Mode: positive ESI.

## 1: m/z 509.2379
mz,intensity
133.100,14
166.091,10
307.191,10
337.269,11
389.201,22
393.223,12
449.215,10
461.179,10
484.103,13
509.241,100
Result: Precursor loses C2H4O2 to 449.215. Small ions: 133.100 C10H13+. No confident formula. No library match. It comes off at 5.3 min.

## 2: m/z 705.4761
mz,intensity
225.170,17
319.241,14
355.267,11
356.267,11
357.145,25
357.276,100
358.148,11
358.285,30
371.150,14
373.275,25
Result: No confident formula. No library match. It comes off at 5.4 min.

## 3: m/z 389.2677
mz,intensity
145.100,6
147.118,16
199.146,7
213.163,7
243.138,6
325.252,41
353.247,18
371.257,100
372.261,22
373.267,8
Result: Tentatively 3,12-Diketocholanic acid, CC(CCC(=O)O)C1CCC2C3CCC4CC(=O)CCC4(C)C3CC(=O)C12C or a related isomer (C24H36O4, [M+H]+). Class: Steroids and steroid derivatives. It comes off at 5.1 min.
Peak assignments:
- 371.257 C24H35O3+ loss of H2O
- 353.247 C24H33O2+ loss of 2 H2O
- 325.252 C23H33O+ loss of CH2O2 + H2O
- 243.138 C16H19O2+ loss of C8H18O2
- 213.163 C16H21+ loss of C8H16O4
- 145.100 C11H13+
Chance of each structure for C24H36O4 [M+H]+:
- 3,12-Diketocholanic acid, CC(CCC(=O)O)C1CCC2C3CCC4CC(=O)CCC4(C)C3CC(=O)C12C, p=0.32
- 7,12-Dioxo-5beta-cholan-24-oic acid, CC(CCC(=O)O)C1CCC2C3C(=O)CC4CCCCC4(C)C3CC(=O)C12C, p=0.05
- not listed, p=0.63

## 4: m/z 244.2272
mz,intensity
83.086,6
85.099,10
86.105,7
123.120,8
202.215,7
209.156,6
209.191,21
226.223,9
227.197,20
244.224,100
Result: No confident formula. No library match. It comes off at 5.3 min.

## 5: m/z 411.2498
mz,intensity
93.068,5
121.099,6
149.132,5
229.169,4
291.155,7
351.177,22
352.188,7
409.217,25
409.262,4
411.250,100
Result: Tentative composition C24H36NaO4+. This scan alone may not settle the call. It comes off at 5.1 min.

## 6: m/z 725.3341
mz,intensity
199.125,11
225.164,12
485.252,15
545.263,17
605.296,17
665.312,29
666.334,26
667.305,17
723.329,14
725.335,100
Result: Tentative composition C34H54NaO15+. This scan alone may not settle the call. It comes off at 5.5 min.

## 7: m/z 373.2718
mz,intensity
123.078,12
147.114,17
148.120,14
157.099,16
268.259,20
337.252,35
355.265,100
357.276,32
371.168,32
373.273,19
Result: Ion formula C24H37O3+; adduct and structure open. This scan alone may not settle the call. It comes off at 5.4 min.

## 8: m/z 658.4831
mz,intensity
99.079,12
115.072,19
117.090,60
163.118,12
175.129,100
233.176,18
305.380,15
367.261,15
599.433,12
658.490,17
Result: No confident formula. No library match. It comes off at 5.3 min.

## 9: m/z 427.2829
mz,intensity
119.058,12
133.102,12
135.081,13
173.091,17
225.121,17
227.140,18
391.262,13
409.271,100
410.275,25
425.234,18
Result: Tentative composition C27H39O4+. It comes off at 5.5 min.

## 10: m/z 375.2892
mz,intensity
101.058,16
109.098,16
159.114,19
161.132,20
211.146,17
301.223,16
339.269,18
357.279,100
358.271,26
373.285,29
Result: Ion formula C24H39O3+; adduct and structure open. Much of the strong signal is not assigned to this ion. It comes off at 5.3 min.

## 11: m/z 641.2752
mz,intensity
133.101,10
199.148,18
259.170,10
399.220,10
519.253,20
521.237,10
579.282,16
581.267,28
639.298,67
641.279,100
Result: Tentative composition C29H46NaO14+. This scan alone may not settle the call. It comes off at 5.3 min.

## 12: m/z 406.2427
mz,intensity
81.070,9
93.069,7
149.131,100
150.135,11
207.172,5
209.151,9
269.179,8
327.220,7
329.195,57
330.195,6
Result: Tentative composition C19H36NO8+. This scan alone may not settle the call. Much of the strong signal is not assigned to this ion. It comes off at 5.2 min.

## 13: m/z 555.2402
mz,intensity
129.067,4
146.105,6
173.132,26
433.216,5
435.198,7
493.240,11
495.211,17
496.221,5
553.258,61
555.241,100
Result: Tentative composition C25H40NaO12+. This scan alone may not settle the call. It comes off at 5.1 min.

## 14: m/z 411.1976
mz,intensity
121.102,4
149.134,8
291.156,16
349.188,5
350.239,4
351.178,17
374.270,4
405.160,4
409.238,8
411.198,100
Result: Tentative composition C19H32NaO8+. It comes off at 5.1 min.

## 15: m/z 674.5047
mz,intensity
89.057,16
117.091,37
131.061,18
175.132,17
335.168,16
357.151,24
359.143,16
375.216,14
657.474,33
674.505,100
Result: Tentative composition C33H72NO12+. This scan alone may not settle the call. It comes off at 5.2 min.

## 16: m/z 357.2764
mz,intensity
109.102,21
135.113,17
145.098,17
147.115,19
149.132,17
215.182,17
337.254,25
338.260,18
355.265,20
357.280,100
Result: Tentative composition C24H37O2+. This scan alone may not settle the call. It comes off at 5.4 min.

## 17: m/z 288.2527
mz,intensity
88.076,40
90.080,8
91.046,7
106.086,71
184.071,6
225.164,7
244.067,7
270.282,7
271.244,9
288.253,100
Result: Tentatively Lauryl diethanolamide, CCCCCCCCCCCC(=O)N(CCO)CCO or a related isomer (C16H33NO3, [M+H]+). It comes off at 5.2 min.
Peak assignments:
- 288.253 C16H34NO3+ (precursor)
- 106.086 C4H12NO2+ loss of C12H22O
- 88.076 C4H10NO+
Chance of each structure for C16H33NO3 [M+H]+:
- Lauryl diethanolamide, CCCCCCCCCCCC(=O)N(CCO)CCO, p=0.39
- not listed, p=0.61

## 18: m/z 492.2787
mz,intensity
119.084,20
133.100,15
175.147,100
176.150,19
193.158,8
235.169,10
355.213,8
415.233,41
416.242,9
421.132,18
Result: Ion formula C23H42NO10+; adduct and structure open. This scan alone may not settle the call. It comes off at 5.4 min.

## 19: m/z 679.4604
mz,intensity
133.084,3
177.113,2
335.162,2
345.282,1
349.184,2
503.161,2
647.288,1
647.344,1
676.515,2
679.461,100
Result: Tentative composition C33H68NaO12+. Another ion of the same compound would help confirm this. It comes off at 5.2 min.

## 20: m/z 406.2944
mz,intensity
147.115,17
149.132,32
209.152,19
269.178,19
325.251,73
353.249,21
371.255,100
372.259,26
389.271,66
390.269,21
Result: Ion C24H40NO4+, likely [M+NH4]+ of C24H36O4; structure open. This scan alone may not settle the call. It comes off at 5.1 min.
Peak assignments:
- 371.255 C24H35O3+ loss of H2O + NH3
- 353.249 C24H33O2+ loss of 2 H2O + NH3
- 325.251 C23H33O+ loss of CH7NO3
- 149.132 C11H17+
Chance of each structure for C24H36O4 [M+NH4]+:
- 3,12-Diketocholanic acid, CC(CCC(=O)O)C1CCC2C3CCC4CC(=O)CCC4(C)C3CC(=O)C12C, p=0.27
- 3,7-Diketocholanic acid, CC(CCC(=O)O)C1CCC2C3C(=O)CC4CC(=O)CCC4(C)C3CCC12C, p=0.09
- 3,6-Diketocholanic acid, CC(CCC(=O)O)C1CCC2C3CC(=O)C4CC(=O)CCC4(C)C3CCC12C, p=0.04
- not listed, p=0.60

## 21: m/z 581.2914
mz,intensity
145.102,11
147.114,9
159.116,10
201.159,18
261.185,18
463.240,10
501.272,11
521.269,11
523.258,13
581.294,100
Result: Tentative composition C28H46NaO11+. This scan alone may not settle the call. It comes off at 5.5 min.

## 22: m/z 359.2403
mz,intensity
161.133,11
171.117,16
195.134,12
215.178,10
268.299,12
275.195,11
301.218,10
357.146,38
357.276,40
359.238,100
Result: Small ions: 171.117 C13H15+, 161.133 C12H17+. No confident formula. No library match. It comes off at 5.3 min.

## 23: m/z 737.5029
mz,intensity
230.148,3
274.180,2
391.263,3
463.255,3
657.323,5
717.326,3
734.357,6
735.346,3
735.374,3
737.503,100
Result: Ion formula C36H74NaO13+; adduct and structure open. Another ion of the same compound would help confirm this. It comes off at 5.5 min.

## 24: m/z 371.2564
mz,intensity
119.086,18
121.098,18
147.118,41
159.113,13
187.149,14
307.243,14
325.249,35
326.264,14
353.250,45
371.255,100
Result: Ion formula C24H35O3+; adduct and structure open. This scan alone may not settle the call. It comes off at 5.1 min.

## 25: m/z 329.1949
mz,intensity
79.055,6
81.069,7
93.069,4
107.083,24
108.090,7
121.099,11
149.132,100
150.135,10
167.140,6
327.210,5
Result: Ion C17H29O6+, likely [M+H]+ of C17H28O6; structure open. This scan alone may not settle the call. It comes off at 5.2 min.
Peak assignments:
- 149.132 C11H17+ loss of C6H12O6
- 93.069 C7H9+
- 81.069 C6H9+
- 79.055 C6H7+

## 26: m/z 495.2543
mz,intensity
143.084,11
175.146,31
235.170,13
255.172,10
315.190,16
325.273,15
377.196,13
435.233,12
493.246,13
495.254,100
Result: Tentative composition C24H40NaO9+. This scan alone may not settle the call. It comes off at 5.3 min.
Peak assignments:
- 495.254 C24H40NaO9+ (precursor)
- 435.233 C22H36NaO7+ loss of C2H4O2
- 377.196 C21H29O6+ loss of C3H11NaO3
- 325.273 C20H37O3+ loss of C4H3NaO6
- 255.172 C16H24NaO+
- 235.170 C15H23O2+

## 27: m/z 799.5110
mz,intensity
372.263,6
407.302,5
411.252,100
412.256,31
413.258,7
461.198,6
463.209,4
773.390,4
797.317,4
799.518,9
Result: Tentative composition C48H72NaO8+. It comes off at 5.1 min.

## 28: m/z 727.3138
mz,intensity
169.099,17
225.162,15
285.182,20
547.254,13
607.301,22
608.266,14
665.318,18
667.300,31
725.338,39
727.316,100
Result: Tentative composition C33H52NaO16+. This scan alone may not settle the call. It comes off at 5.4 min.

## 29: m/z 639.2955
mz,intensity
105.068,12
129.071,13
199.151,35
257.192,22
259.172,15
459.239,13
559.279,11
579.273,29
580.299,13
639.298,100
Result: Tentative composition C30H48NaO13+. This scan alone may not settle the call. It comes off at 5.3 min.

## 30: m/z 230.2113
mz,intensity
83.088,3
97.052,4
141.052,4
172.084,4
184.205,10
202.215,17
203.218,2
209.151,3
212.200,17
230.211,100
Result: Ion C13H28NO2+, likely [M+H]+ of C13H27NO2; structure open. This scan alone may not settle the call. It comes off at 5.1 min.
Peak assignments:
- 230.211 C13H28NO2+ (precursor)
- 212.200 C13H26NO+ loss of H2O
- 202.215 C12H28NO+ loss of CO
- 184.205 C12H26N+ loss of CH2O2

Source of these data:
Source: Homo sapiens
MS platform: maXis impact HD
Preparation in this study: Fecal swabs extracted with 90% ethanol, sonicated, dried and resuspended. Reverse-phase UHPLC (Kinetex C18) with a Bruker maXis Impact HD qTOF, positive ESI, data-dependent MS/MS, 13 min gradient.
Material: stool (fecal swab)
Extract: 90% ethanol-water
Method: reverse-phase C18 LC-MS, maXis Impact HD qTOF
Study: American Gut Phase 1 - Metabolomics
Accession: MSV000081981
